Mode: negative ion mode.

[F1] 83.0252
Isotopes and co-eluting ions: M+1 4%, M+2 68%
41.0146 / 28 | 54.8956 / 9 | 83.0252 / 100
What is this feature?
Composition C3H3N2O-; not identified further. This scan alone may not settle the call. Retention 3.3 min. Energy setting: 77.

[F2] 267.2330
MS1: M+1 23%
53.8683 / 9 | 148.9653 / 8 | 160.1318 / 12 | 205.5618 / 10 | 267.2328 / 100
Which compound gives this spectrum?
Best ion formula, uncertain: C17H31O2-. This scan alone may not settle the call. Retention 3.2 min. Energy setting: 77.

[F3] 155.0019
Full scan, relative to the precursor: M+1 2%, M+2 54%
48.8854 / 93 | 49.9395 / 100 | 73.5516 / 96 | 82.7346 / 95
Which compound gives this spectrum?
Best ion formula, uncertain: C3H7O5S-. This scan alone may not settle the call. Some main peaks are unassigned, so the spectrum may be mixed. Retention 3.3 min. Energy setting: 77.

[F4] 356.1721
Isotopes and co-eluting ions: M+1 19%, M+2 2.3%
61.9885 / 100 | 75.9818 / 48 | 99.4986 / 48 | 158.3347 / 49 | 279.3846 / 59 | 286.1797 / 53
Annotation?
Best ion formula, uncertain: C17H26NO7-. This scan alone may not settle the call. Some main peaks are unassigned, so the spectrum may be mixed. Retention 3.2 min. Energy setting: 77.

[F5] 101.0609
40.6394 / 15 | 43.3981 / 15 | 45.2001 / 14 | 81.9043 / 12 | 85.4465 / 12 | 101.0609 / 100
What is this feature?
Best ion formula, uncertain: C5H9O2-. This scan alone may not settle the call. Retention 3.2 min. Energy setting: 77.

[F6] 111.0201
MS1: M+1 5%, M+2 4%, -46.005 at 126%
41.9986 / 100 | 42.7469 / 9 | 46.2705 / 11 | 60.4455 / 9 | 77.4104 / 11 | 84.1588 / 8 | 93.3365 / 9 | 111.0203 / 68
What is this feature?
Composition C4H3N2O2-; not identified further. This scan alone may not settle the call. Retention 3.2 min. Energy setting: 77.
Assigned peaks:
41.9986 CNO- (C3H3NO lost)
111.0203 C4H3N2O2- precursor

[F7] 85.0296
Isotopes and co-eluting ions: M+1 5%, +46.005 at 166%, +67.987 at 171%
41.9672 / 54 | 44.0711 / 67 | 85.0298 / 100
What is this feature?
Best ion formula, uncertain: C4H5O2-. This scan alone may not settle the call. Retention 3.3 min. Energy setting: 77.

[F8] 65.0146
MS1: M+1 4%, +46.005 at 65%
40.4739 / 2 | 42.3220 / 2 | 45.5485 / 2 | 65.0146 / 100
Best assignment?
Best ion formula, uncertain: C3HN2-. This scan alone may not settle the call. Retention 3.3 min. Energy setting: 77.

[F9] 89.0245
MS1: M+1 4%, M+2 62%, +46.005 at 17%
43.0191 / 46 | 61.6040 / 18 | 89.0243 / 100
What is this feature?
Composition C3H5O3-; not identified further. This scan alone may not settle the call. Retention 3.2 min. Energy setting: 77.
Assigned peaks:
43.0191 C2H3O- (CH2O2 lost)
89.0243 C3H5O3- precursor

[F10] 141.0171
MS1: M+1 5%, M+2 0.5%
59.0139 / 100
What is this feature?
Best ion formula, uncertain: C4H6NaO4-. This ion alone may not settle the call. Retention 3.2 min. Energy setting: 77.
Assigned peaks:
59.0139 C2H3O2- (C2H3NaO2 lost)

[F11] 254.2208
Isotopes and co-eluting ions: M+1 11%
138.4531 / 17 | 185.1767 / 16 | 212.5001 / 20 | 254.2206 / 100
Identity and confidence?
Composition C16H29O2-; not identified further. What was isolated is the M+1 isotope of that ion. Retention 3.3 min. Energy setting: 77.

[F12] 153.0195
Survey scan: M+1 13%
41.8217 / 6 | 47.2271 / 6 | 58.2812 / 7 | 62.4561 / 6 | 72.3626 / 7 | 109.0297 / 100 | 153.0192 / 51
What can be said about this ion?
Likely formula C7H6O4 ([M-H]-, ion C7H5O4-). This scan alone may not settle the call. Retention 3.3 min. Energy setting: 77.
Assigned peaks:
109.0297 C6H5O2- (CO2 lost)
153.0192 C7H5O4- precursor
Chance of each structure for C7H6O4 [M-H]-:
2,5-dihydroxybenzoic acid, O=C(O)c1cc(O)ccc1O, p=0.40
2,4-Dihydroxybenzoic acid, O=C(O)c1ccc(O)cc1O, p=0.06
not listed, p=0.54

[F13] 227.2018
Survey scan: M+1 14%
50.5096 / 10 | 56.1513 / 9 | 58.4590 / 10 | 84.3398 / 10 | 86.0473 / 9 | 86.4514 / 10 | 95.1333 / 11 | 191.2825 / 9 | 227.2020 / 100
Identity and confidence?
Best ion formula, uncertain: C14H27O2-. This scan alone may not settle the call. Retention 3.2 min. Energy setting: 77.

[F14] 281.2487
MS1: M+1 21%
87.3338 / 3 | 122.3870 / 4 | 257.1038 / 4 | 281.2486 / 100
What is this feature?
Best ion formula, uncertain: C18H33O2-. This scan alone may not settle the call. Retention 3.2 min. Energy setting: 77.

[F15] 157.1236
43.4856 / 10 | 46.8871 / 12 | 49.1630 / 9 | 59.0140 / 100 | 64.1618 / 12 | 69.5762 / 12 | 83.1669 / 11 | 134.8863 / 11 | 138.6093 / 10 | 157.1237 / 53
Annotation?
Likely formula C9H18O2 ([M-H]-, ion C9H17O2-). This scan alone may not settle the call. The spectrum may be mixed. Retention 3.3 min. Energy setting: 77.
Assigned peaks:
59.0140 C2H3O2- (C7H14 lost)
157.1237 C9H17O2- precursor
Chance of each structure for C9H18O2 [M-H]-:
Heptyl acetate, CCCCCCCOC(C)=O, p=0.26
not listed, p=0.74

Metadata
Organism: Escherichia coli
MS platform: Thermo Orbitrap Exploris 240
Sample metadata: material: bacterial cell pellet; time: 0 h; strain: clinical isolate; dose: 4x MIC
Data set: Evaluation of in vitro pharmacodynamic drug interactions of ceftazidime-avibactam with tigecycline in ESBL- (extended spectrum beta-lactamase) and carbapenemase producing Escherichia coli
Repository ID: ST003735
